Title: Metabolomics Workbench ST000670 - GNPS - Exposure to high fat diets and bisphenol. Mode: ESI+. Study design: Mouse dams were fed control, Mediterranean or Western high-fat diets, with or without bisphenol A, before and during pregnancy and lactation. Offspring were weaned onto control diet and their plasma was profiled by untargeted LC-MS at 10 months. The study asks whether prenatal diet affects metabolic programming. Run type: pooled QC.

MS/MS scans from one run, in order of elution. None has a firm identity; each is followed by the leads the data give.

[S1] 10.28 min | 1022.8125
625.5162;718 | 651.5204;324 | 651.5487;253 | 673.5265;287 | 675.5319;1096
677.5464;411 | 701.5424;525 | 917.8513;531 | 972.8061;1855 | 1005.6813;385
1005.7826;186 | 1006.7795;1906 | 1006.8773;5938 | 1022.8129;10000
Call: Ion formula probably C67H108NO6+. This scan alone may not settle the call.

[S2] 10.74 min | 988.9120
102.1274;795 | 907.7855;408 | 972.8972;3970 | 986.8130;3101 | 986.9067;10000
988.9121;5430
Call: Ion formula probably C63H120NO6+. The selected precursor is its M+2 isotope peak. Confidence 0.83.

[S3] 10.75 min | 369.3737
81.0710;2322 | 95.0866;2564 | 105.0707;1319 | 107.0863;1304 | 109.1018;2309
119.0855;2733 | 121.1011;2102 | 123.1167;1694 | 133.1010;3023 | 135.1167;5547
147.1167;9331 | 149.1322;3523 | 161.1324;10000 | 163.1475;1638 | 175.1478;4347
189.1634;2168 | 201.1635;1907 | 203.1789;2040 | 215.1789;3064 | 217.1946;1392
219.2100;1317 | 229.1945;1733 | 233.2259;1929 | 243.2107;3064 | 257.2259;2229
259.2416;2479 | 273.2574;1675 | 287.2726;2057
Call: Low-mass fragments fit 163.1475 C12H19+, 161.1324 C12H17+, 149.1322 C11H17+, 147.1167 C11H15+, 135.1167 C10H15+, 133.1010 C10H13+, 123.1167 C9H15+, 121.1011 C9H13+, 119.0855 C9H11+, 109.1018 C8H13+. Candidate ion formulas, none certain: C24H49O2+ 0.13.

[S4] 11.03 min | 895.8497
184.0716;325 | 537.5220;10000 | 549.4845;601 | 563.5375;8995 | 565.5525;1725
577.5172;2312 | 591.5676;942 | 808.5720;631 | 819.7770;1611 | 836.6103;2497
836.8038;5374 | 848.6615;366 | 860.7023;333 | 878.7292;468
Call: Ion formula probably C56H112NO6+. The selected precursor is its M+1 isotope peak. Confidence 0.65.

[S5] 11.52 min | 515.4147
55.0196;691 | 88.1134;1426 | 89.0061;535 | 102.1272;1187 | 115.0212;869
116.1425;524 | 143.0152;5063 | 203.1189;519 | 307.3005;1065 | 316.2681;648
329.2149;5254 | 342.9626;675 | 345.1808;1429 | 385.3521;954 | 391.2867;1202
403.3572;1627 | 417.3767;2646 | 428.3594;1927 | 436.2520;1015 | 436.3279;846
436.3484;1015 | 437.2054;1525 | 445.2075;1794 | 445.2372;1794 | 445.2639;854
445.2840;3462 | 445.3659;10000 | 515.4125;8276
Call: Low-mass fragments fit 116.1425 C7H18N+, 102.1272 C6H16N+.

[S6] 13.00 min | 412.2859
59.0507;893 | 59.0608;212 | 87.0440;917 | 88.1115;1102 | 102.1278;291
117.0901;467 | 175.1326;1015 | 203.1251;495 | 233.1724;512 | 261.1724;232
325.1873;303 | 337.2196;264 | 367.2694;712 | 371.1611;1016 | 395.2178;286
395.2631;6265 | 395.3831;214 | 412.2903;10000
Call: Low-mass fragments fit 88.1115 C5H14N+, 87.0440 C4H7O2+.

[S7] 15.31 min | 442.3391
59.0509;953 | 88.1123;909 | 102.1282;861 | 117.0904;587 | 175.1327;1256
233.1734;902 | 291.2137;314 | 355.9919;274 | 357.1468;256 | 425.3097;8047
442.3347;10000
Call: [M+NH4]+ of C21H44O8; probably PPG (7), CC(O)COC(C)COC(C)COC(C)COC(C)COC(C)COC(C)CO or a near isomer. Class: Organooxygen compounds. Confidence 0.76.
Chance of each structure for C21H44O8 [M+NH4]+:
  0.20 PPG (7), CC(O)COC(C)COC(C)COC(C)COC(C)COC(C)COC(C)CO
  0.07 CC(O)COCC(C)OCC(C)OCC(C)OCC(C)OCC(C)OCC(C)O
  0.06 OCCCOCCCOCCCOCCCOCCCOCCCOCCCO
  0.67 none of these
Peak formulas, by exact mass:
  m/z 117.0904 C6H13O2+
  m/z 175.1327 C9H19O3+
  m/z 233.1734 C12H25O4+
  m/z 425.3097 C21H45O8+ loss of NH3
  m/z 442.3347 C21H48NO8+ (precursor)

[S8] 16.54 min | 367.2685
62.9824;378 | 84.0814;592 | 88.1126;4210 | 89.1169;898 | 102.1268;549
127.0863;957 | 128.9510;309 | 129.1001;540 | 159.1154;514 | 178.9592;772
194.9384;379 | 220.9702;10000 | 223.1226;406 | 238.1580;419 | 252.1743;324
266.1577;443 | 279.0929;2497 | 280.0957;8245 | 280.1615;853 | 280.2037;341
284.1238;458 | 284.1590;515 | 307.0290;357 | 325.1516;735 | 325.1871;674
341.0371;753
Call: Low-mass fragments fit 102.1268 C6H16N+, 88.1126 C5H14N+, 84.0814 C5H10N+.

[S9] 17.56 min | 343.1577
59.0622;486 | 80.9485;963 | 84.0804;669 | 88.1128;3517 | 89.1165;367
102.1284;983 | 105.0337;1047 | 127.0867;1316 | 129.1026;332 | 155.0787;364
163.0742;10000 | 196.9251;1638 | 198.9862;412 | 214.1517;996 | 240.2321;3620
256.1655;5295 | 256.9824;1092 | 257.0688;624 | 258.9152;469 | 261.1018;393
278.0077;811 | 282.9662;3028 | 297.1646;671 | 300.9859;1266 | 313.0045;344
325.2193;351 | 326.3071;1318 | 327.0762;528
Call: Low-mass fragments fit 127.0867 C6H11N2O+, 102.1284 C6H16N+, 84.0804 C5H10N+.

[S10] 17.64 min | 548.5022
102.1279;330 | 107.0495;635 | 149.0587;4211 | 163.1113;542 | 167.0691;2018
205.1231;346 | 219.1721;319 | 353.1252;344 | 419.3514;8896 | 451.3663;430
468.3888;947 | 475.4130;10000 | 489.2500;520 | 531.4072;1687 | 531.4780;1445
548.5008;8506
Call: Neutral losses: NH3 to 531.4780. Low-mass fragments fit 107.0495 C7H7O+.
